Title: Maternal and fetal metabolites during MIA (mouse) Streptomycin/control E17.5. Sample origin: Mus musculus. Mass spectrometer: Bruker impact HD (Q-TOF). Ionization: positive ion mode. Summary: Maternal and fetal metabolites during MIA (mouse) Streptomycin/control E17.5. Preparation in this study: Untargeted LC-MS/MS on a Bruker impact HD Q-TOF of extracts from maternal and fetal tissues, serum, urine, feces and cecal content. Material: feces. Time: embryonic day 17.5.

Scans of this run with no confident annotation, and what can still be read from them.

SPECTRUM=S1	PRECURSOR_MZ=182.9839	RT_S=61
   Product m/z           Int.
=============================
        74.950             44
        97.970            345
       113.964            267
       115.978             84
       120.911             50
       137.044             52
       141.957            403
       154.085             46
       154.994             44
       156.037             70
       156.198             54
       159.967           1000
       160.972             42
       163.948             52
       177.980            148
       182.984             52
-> Likely inorganic or metal-containing ion. Confidence 0.80.

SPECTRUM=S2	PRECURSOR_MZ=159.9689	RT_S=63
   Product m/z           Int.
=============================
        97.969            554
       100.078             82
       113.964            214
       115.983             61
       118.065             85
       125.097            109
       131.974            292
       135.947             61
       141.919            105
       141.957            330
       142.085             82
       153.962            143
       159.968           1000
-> Likely inorganic or metal-containing ion. Confidence 0.80.

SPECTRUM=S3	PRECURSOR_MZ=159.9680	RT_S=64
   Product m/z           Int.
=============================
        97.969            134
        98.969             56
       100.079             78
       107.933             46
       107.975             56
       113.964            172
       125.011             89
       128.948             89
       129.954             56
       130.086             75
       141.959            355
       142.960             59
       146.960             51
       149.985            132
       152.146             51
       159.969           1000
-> Likely inorganic or metal-containing ion. Confidence 0.65.

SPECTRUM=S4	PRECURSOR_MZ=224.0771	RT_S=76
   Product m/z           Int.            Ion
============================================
        84.080             35 C5H10N+ loss of C3N4O3
        97.956             28
       108.047             38
       113.070             37 C5H9N2O+ loss of C3HN3O2
       113.963             35
       136.031             67
       141.072             39
       152.025             35
       152.067             32
       159.968            131
       178.073            693 C7H8N5O+ loss of CH2O2
       179.072             70
       182.983             38
       185.077             53
       187.094             28
       199.980             35
       204.061             52
       206.063             37
       208.088             28
       224.079           1000    precursor
-> C8H10N5O3+; most likely C8H9N5O3 as [M+H]+. No structure assigned. This scan alone may not settle the call. Confidence 0.76.
Candidates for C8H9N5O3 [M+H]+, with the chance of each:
- N2-Carboxyethyl-guanine, O=C(O)CCNc1nc2nc[nH]c2c(=O)[nH]1, p=0.31
- 2-[(6-oxo-1,7-dihydropurin-2-yl)amino]propanoic acid, CC(Nc1nc2nc[nH]c2c(=O)[nH]1)C(=O)O, p=0.08
- something else, p=0.61

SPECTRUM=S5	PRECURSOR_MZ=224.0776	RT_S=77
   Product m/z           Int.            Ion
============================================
       135.029            100 C5H3N4O+ loss of C3H7NO2
       141.958             57
       159.966            115
       178.071            847 C7H8N5O+ loss of CH2O2
       179.071             93
       182.982             41
       224.077           1000    precursor
-> C8H10N5O3+; most likely C8H9N5O3 as [M+H]+. No structure assigned. This scan alone may not settle the call. Confidence 0.76.
Candidates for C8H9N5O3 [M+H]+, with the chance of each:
- N2-Carboxyethyl-guanine, O=C(O)CCNc1nc2nc[nH]c2c(=O)[nH]1, p=0.31
- 2-[(6-oxo-1,7-dihydropurin-2-yl)amino]propanoic acid, CC(Nc1nc2nc[nH]c2c(=O)[nH]1)C(=O)O, p=0.08
- something else, p=0.61

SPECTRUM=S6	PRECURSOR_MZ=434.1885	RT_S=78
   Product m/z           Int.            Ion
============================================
       127.090             20
       153.103             20
       159.057             34
       159.116             16      C12H15+
       161.811             10
       169.097            102   C8H13N2O2+
       170.102             12
       183.114             12
       198.154             10
       201.069            102
       211.158             10
       215.188             16
       220.106             11
       230.138             10
       235.053             19
       240.169             29
       266.101             17
       272.141             25
       274.149             12  C16H22N2S+•
       274.182             10
       306.126             27
       322.144             11
       323.153             55 C23H19N2+ loss of C2H9NO2S
       324.158             13
       333.144             11
       347.146             10 C23H23OS+ loss of C2H5N3O
       374.171             20
       375.105             11
       392.184             26
       394.176             11
       406.198             11
       416.182             16
       417.162             25 C25H25N2O2S+ loss of NH3
       418.168             17
       432.193             13
       434.189           1000    precursor
-> Best ion formula, uncertain: C25H28N3O2S+. Confidence 0.56.

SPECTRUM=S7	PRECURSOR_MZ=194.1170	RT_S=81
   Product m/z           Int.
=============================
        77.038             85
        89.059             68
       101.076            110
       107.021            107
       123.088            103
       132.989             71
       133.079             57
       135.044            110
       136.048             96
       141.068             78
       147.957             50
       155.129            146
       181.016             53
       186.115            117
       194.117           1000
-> Best ion formula, uncertain: C11H16NO2+.

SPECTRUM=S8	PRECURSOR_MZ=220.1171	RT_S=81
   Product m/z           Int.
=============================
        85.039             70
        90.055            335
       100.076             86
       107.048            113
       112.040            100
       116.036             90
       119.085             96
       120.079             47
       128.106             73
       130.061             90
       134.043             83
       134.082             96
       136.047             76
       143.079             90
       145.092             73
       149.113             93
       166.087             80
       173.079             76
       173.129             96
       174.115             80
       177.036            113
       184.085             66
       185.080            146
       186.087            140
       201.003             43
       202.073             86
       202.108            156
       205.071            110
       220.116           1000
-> Mass differences fit H2O + NH3 to 185.080. By mass alone: 90.055 C3H8NO2+, 85.039 C3H5N2O+. No confident formula. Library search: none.
